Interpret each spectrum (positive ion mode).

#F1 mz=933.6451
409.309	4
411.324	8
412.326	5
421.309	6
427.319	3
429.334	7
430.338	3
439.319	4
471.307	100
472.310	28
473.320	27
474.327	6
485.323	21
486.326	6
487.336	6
Best ion formula, uncertain: C54H95KNaO8+. Another ion of the same compound would help confirm this. Estimated probability 0.64. RT = 352 s

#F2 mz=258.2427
109.104	6
136.938	4
149.132	8
159.120	5
172.118	4
212.238	23 "C14H30N+"
213.157	5
213.236	7
230.178	6
230.211	7 "C13H28NO2+"
230.248	100 "C14H32NO+"
231.242	13
240.232	39 "C15H30NO+"
241.240	15
256.198	5
256.260	42
Best ion formula, uncertain: C15H32NO2+. This scan alone may not settle the call. Estimated probability 0.88. RT = 364 s

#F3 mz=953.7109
109.101	5 "C8H13+"
151.112	6 "C10H15O+"
169.124	24
170.127	3
213.164	4
253.194	17 "C19H25+"
254.194	3
255.209	54 "C19H27+"
256.216	12
271.206	20 "C19H27O+"
272.204	5
273.220	50 "C19H29O+"
274.226	8
405.311	4
423.324	95 "C29H43O2+"
424.327	28
425.336	13
426.345	4
441.335	100 "C29H45O3+"
442.340	30
443.342	12
471.304	9 "C36H39+"
472.310	7
473.323	13
474.324	8
475.327	3
487.340	15 "C30H47O5+"
488.344	5
499.337	11
501.346	4
Best ion formula, uncertain: C58H97O10+. Another ion of the same compound would help confirm this. Estimated probability 0.73. RT = 367 s

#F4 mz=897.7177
253.195	5 "C19H25+"
255.209	3
285.221	5 "C20H29O+"
395.328	100 "C28H43O+"
396.333	31
397.332	5
413.339	54 "C28H45O2+"
414.342	17
431.349	4
Best ion formula, uncertain: C56H97O8+. Likely class: Steroids and steroid derivatives. Another ion of the same compound would help confirm this. Estimated probability 0.90. RT = 376 s

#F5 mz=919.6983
469.329	18
470.334	7
471.340	100 "C28H48NaO4+"
472.345	33
473.330	10 "C29H45O5+"
489.356	6
Best ion formula, uncertain: C56H96NaO8+. Estimated probability 0.79. RT = 378 s

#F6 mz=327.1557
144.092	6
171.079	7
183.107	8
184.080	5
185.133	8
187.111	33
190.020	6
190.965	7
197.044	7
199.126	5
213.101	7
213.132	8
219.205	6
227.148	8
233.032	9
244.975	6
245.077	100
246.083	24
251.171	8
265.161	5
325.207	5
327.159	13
Tentative formulas, best first: C16H27N2OS2+ 0.11. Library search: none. RT = 399 s

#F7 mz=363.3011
109.102	15 "C8H13+"
119.086	6 "C9H11+"
143.085	5 "C11H11+"
145.099	5
151.148	7 "C11H19+"
157.100	5 "C12H13+"
163.149	5 "C12H19+"
169.101	13 "C13H13+"
173.128	5
183.117	13 "C14H15+"
185.134	9 "C14H17+"
195.116	6 "C15H15+"
197.133	6 "C15H17+"
199.146	20 "C15H19+"
201.166	6
209.130	9
211.148	16 "C16H19+"
213.163	10 "C16H21+"
223.150	6 "C17H19+"
225.163	9 "C17H21+"
227.178	4 "C17H23+"
237.158	9
251.180	46 "C19H23+"
252.184	18
253.193	13 "C19H25+"
255.209	22 "C19H27+"
269.226	8 "C20H29+"
279.209	5 "C21H27+"
281.224	66 "C21H29+"
282.227	16
293.218	6
295.241	49 "C22H31+"
296.247	9
307.241	22 "C23H31+"
321.263	6
363.302	100 "precursor"
Best ion formula, uncertain: C27H39+. Estimated probability 0.70. RT = 402 s

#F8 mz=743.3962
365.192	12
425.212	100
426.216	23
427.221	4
No formula scored well. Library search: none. RT = 414 s

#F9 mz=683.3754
171.004	4
184.067	5
245.078	74
246.084	7
341.170	100 "C19H26NaO4+"
342.176	16
343.166	3
363.250	5
363.289	3
365.094	5
365.190	86
365.264	11 "C20H38NaO4+"
365.310	3
366.201	14
681.456	4
Best ion formula, uncertain: C37H56NaO10+. Another ion of the same compound would help confirm this. Estimated probability 0.55. RT = 421 s

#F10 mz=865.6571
109.099	11
123.117	7 "C9H15+"
146.982	6
149.119	6
175.147	9 "C13H19+"
184.072	19
199.147	6 "C15H19+"
213.164	6 "C16H21+"
226.952	6
227.176	8
241.192	7
253.194	13 "C19H25+"
255.180	6
255.209	18 "C19H27+"
271.202	6
281.217	7
282.232	8
307.250	6 "C16H35O5+"
363.302	71 "C27H39+"
364.281	11
364.310	14
381.230	6 "C21H33O6+"
381.310	81
382.320	23
395.291	100 "C27H39O2+"
396.294	30
397.302	11
399.323	28 "C27H43O2+"
411.282	7
413.240	7
413.302	53 "C27H41O3+"
414.303	21
417.337	11 "C27H45O3+"
463.323	6
463.356	6 "C32H47O2+"
794.624	6
Best ion formula, uncertain: C54H89O8+. Another ion of the same compound would help confirm this. Estimated probability 0.68. RT = 509 s

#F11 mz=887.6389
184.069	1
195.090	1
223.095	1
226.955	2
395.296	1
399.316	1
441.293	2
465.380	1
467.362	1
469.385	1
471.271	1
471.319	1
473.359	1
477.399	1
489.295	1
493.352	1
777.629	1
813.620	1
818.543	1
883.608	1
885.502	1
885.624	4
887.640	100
Best ion formula, uncertain: C54H88NaO8+. Another ion of the same compound would help confirm this. RT = 516 s

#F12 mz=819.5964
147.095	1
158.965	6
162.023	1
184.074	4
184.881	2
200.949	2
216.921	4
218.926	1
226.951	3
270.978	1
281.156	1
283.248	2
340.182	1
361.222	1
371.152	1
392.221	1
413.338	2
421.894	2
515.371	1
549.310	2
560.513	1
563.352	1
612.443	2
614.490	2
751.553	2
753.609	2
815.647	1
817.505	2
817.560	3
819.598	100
Best ion formula, uncertain: C47H84N2O7P+. Another ion of the same compound would help confirm this. RT = 559 s

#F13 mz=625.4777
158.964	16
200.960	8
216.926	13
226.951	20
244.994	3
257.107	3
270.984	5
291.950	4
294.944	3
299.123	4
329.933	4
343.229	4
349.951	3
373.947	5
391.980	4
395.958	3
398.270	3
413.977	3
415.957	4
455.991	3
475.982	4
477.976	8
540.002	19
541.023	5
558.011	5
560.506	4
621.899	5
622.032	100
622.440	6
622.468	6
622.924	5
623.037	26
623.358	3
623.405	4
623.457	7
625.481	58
Best ion formula, uncertain: C38H66NaO5+. Another ion of the same compound would help confirm this. Some main peaks are unassigned, so the spectrum may be mixed. RT = 576 s

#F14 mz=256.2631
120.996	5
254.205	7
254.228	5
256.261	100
Best ion formula, uncertain: C16H34NO+. RT = 668 s

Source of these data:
Source given for the study: animalia
MS platform: maXis
Preparation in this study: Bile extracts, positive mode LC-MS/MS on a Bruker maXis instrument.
Material: bile
Method: positive mode LC-MS/MS, maXis
Title: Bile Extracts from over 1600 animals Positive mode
